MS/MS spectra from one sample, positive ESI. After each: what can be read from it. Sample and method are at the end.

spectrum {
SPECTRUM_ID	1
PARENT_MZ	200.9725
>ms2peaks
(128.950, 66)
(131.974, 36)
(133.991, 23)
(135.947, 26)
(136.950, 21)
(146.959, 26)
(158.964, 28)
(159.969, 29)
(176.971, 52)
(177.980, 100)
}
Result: Reads as inorganic or metal-containing ion. Observed at 14.9 min.

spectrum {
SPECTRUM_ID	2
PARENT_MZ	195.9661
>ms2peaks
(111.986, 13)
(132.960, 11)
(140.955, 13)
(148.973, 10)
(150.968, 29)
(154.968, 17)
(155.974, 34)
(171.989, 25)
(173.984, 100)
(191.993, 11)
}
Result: Reads as inorganic or metal-containing ion. This scan alone may not settle the call. Observed at 14.9 min.

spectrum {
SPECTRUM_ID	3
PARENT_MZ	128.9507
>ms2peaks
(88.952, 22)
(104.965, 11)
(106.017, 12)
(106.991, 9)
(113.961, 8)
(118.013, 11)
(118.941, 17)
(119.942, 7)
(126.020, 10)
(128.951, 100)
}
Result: Ion formula probably C2H3Cl2O2+. Observed at 14.9 min.

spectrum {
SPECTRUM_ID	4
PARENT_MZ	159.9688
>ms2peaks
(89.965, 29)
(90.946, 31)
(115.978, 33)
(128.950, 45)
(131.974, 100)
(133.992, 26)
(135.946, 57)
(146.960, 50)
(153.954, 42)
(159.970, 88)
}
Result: Reads as inorganic or metal-containing ion. Observed at 14.9 min.

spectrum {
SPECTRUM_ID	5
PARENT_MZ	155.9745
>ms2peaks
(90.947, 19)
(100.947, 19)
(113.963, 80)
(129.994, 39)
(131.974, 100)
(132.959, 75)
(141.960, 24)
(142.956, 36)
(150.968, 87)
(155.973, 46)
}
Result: Reads as inorganic or metal-containing ion. Observed at 14.9 min.

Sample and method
Organism or sample type: Citrus sinensis
Mass spectrometer: maXis 4G
Study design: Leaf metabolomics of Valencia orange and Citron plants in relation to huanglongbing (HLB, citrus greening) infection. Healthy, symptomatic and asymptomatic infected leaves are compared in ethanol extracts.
Extract: ethanol
Material: leaf
Strain: Valencia orange
Title: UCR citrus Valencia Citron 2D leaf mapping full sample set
